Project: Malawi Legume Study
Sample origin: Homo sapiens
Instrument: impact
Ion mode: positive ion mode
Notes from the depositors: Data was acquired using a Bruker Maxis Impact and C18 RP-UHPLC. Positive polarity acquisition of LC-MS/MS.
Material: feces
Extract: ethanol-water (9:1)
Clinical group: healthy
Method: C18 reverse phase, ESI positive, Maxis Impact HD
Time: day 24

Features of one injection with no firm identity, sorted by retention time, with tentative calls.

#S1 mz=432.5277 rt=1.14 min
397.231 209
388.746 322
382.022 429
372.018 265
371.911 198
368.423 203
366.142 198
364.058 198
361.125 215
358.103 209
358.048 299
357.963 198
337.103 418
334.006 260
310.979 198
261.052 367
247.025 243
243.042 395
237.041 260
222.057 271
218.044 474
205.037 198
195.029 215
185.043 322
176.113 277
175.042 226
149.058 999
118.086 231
Small ions: 118.086 C5H12NO2+.

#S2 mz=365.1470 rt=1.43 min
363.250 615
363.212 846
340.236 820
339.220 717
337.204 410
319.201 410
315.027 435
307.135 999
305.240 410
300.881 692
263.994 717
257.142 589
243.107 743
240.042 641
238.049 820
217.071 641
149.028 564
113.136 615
Tentative composition C19H22N2NaO4+. This ion alone may not settle the call.

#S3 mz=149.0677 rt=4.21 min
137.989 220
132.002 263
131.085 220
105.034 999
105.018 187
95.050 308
Small ions: 105.018 C3H5O4+.

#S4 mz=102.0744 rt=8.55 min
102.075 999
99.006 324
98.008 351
Tentative composition C4H9N2O+. What was isolated is the M+1 isotope of that ion.
